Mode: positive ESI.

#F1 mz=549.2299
strong (>30%): 549.2289 [C26H38NaO11+ (precursor)] 505.2414 [C25H38NaO9+] 301.1773 [C17H26NaO3+]
medium (5-30%): 177.0886 [C9H14NaO2+] 283.2046 [C18H28NaO+] 253.1402 163.0728 [C8H12NaO2+] 301.2137 [C18H30NaO2+] 207.0986 531.2208 [C26H36NaO10+] 463.2276 85.0653 [C5H9O+] 119.0857 [C9H11+] 127.0386 [C6H7O3+]
Call: Ion formula probably C26H38NaO11+. (p = 0.61). It comes off at 352 s.

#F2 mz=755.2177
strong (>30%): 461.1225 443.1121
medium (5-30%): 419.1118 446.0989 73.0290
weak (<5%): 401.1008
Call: Ion C37H39O17+, likely [M+H]+ of C37H38O17; structure open. It comes off at 355 s.

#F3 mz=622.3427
strong (>30%): 321.2421 [C20H33O3+]
medium (5-30%): 123.1167 [C9H15+] 303.2319 [C20H31O2+] 143.1065 [C8H15O2+] 97.1016 [C7H13+] 334.0655 470.0314 125.0959 [C8H13O+] 107.0861 [C8H11+] 493.5148 141.0911 [C8H13O2+] 177.1283 [C12H17O+] 140.0684 306.7177
Call: Ion formula probably C29H52NO13+. (p = 0.61). It comes off at 357 s.

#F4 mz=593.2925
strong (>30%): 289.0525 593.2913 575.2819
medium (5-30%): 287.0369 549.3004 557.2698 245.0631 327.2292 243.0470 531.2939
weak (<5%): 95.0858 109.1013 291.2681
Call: Ion C29H46NaO11+, likely [M+Na]+ of C29H46O11; structure open. It comes off at 360 s.

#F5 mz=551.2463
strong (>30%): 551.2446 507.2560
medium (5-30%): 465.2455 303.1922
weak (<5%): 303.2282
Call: Ion C26H40NaO11+, likely [M+Na]+ of C26H40O11; structure open. It comes off at 360 s.

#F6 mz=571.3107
strong (>30%): 81.0704 [C6H9+] 95.0859 [C7H11+] 123.1168 [C9H15+] 109.1013 [C8H13+] 97.1015 [C7H13+] 149.1327 [C11H17+] 139.1118 [C9H15O+] 305.2466 157.1225 [C9H17O2+] 151.1478 [C11H19+] 97.0651 [C6H9O+] 143.1066 [C8H15O2+] 127.0387 [C6H7O3+]
medium (5-30%): 107.0861 [C8H11+]
Call: Ion C29H47O11+, likely [M+H]+ of C29H46O11; structure open. (p = 0.80). It comes off at 362 s.

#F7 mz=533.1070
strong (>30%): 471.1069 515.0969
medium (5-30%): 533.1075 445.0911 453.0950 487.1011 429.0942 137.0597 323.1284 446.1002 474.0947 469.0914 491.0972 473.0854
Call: Ion formula probably C28H21O11+. It comes off at 363 s.

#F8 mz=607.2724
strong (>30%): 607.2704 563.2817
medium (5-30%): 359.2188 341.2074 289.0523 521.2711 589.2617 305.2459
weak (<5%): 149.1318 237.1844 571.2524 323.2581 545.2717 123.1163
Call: Ion C29H44NaO12+, likely [M+Na]+ of C29H44O12; structure open. It comes off at 365 s.

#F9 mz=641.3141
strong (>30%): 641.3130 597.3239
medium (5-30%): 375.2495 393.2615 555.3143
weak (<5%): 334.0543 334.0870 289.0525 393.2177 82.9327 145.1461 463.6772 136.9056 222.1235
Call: Ion C30H50NaO13+, likely [M+Na]+ of C30H50O13; structure open. It comes off at 365 s.

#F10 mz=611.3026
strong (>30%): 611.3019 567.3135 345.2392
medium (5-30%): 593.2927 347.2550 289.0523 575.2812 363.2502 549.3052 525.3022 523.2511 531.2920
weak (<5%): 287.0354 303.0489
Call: Ion C29H48NaO12+, likely [M+Na]+ of C29H48O12; structure open. It comes off at 365 s.

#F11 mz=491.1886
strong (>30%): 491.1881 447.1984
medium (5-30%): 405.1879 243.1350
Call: Ion C23H32NaO10+, likely [M+Na]+ of C23H32O10; structure open. It comes off at 368 s.

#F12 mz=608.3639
strong (>30%): 307.2626 295.2628 [C19H35O2+] 289.2524 [C20H33O+]
medium (5-30%): 93.0701 [C7H9+] 123.1167 [C9H15+] 149.1322 [C11H17+] 564.2855 325.2723 127.0387 [C6H7O3+] 121.1009 [C9H13+] 95.0859 [C7H11+] 95.0495 [C6H7O+] 271.2427 [C20H31+] 81.0702 [C6H9+]
Call: Ion formula probably C29H54NO12+. (p = 0.56). It comes off at 369 s.

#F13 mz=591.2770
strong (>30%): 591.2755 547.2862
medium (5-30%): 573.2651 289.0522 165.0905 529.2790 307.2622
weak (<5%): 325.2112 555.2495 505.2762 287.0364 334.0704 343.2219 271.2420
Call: Ion C29H44NaO11+, likely [M+Na]+ of C29H44O11; structure open. It comes off at 370 s.

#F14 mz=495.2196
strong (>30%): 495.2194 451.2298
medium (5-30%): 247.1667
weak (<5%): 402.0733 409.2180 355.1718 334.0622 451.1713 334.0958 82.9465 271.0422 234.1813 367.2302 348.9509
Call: Ion formula probably C23H36NaO10+. It comes off at 380 s.

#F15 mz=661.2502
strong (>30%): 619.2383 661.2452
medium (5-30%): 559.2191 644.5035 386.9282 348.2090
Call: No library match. Ranked ion formulas (unconfirmed): C33H41O14+ 0.08. It comes off at 385 s.

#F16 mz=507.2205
strong (>30%): 507.2189 [C24H36NaO10+ (precursor)] 289.0526 [C9H14NaO9+] 287.0370 [C9H12NaO9+]
medium (5-30%): 463.2291 259.1667 [C15H24NaO2+] 243.0481 [C8H12NaO7+] 245.0628 [C8H14NaO7+] 329.2418
weak (<5%): 421.2209 [C21H34NaO7+] 271.0406 436.2657 390.7012 470.9379 151.0558
Call: Ion C24H36NaO10+, likely [M+Na]+ of C24H36O10; structure open. (p = 0.82). It comes off at 386 s.

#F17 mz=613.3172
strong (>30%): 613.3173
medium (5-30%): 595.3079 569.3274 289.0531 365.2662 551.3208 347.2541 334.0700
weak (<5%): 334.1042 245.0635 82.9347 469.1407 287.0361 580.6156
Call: Ion C29H50NaO12+, likely [M+Na]+ of C29H50O12; structure open. It comes off at 387 s.

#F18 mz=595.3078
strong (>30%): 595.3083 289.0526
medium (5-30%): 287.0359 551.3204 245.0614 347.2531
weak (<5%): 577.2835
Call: Ion C29H48NaO11+, likely [M+Na]+ of C29H48O11; structure open. It comes off at 387 s.

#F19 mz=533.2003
strong (>30%): 167.0700 [C9H11O3+] 175.0751 [C11H11O2+] 353.1379
medium (5-30%): 341.1372 321.1117 187.0752 [C12H11O2+] 193.0859 [C11H13O3+] 191.0699 [C11H11O3+] 137.0596 [C8H9O2+] 199.0754 [C13H11O2+] 309.1118 [C19H17O4+] 85.0289 [C4H5O2+] 323.1272 325.1424
Call: [M+H-H2O]+ of C27H34O12; a weak lead is COc1cc(C2Oc3c(OC)cc(C=CCO)cc3C2COC2OC(CO)C(O)C(O)C2O)cc(OC)c1O or something close to it. Class: 2-arylbenzofuran flavonoids. (p = 0.52). It comes off at 394 s.

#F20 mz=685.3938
strong (>30%): 187.1479 [C14H19+] 419.3306 [C30H43O+] 361.2881 127.0389 [C6H7O3+] 213.1635 [C16H21+] 267.2101 201.1634 [C15H21+] 85.0289 [C4H5O2+] 227.1793 [C17H23+]
medium (5-30%): 685.3978 [C37H58NaO10+ (precursor)] 149.1324 [C11H17+] 175.1482 [C13H19+] 173.1324 [C13H17+] 105.0186 [C3H5O4+]
Call: Ion formula probably C37H58NaO10+. Another ion of the same compound would help confirm this. (p = 0.70). It comes off at 396 s.

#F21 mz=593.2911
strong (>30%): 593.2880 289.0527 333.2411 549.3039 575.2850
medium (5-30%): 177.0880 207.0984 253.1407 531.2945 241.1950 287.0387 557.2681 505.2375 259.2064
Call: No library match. No confident formula. Mass differences fit CO2 to 549.3039. It comes off at 405 s.

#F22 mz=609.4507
strong (>30%): 609.4507 [C39H61O5+ (precursor)]
medium (5-30%): 517.4038 [C36H53O2+] 591.4413 [C39H59O4+] 535.4139 95.0855 [C7H11+] 109.1011 [C8H13+] 213.1642 [C16H21+]
weak (<5%): 499.3957 [C36H51O+] 171.1170 [C13H15+] 121.1013 [C9H13+] 365.2840 [C26H37O+] 197.1332 [C15H17+] 447.3260 [C31H43O2+] 147.1161 [C11H15+]
Call: Ion formula probably C39H61O5+. (p = 0.79). It comes off at 417 s.

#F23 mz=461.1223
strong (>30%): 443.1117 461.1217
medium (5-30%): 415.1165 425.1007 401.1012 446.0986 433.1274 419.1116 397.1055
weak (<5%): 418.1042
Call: Ion C26H21O8+, likely [M+H]+ of C26H20O8; structure open. It comes off at 418 s.

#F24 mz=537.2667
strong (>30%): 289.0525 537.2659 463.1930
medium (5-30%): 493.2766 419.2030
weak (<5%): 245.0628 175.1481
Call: Ion C26H42NaO10+, likely [M+Na]+ of C26H42O10; structure open. It comes off at 439 s.

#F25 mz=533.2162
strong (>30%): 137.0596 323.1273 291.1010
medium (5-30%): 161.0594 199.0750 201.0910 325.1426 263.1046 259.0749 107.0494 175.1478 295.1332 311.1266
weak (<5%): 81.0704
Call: Ion formula probably C31H33O8+. It comes off at 446 s.

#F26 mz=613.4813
strong (>30%): 613.4829 [C39H65O5+ (precursor)]
medium (5-30%): 335.2577 95.0858 [C7H11+] 81.0703 [C6H9+] 109.1013 [C8H13+] 261.2202 595.4656 259.2055 [C18H27O+] 337.2728 147.1167 [C11H15+] 135.1168 [C10H15+] 67.0549 [C5H7+] 121.1010 [C9H13+] 159.1163 [C12H15+]
Call: Composition C39H65O5+; not identified further. Class: Glycerolipids. (p = 1.00). It comes off at 449 s.

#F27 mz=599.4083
strong (>30%): 221.1533 [C14H21O2+] 599.4067 [C40H55O4+ (precursor)] 165.0909 [C10H13O2+]
medium (5-30%): 95.0858 [C7H11+] 247.1687 81.0703 [C6H9+] 203.1418 121.1013 [C9H13+] 109.1016 [C8H13+] 299.2003 [C20H27O2+] 67.0549 [C5H7+] 107.0858 [C8H11+] 93.0703 [C7H9+] 287.2002 [C19H27O2+]
Call: Ion formula probably C40H55O4+. (p = 0.81). It comes off at 449 s.

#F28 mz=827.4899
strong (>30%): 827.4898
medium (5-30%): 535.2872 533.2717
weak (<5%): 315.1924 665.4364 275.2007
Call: Ion formula probably C45H72NaO12+. It comes off at 450 s.

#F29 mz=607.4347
strong (>30%): 275.2000 607.4341 [C37H60NaO5+ (precursor)] 133.1012 [C10H13+] 105.0700 [C8H9+] 119.0855 [C9H11+] 81.0704 [C6H9+] 147.1165 [C11H15+] 159.1165 [C12H15+] 145.1010 [C11H13+]
medium (5-30%): 69.0705 [C5H9+] 131.0853 [C10H11+] 179.1428 [C12H19O+] 95.0859 [C7H11+] 91.0546 [C7H7+]
Call: Ion formula probably C37H60NaO5+. Another ion of the same compound would help confirm this. (p = 0.82). It comes off at 452 s.

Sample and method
Species: Tradescantia
MS platform: Orbitrap Fusion
Setting: botanical garden, adult live plants
Material: leaf
Dataset: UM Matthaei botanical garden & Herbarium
Keywords: Plant peptides
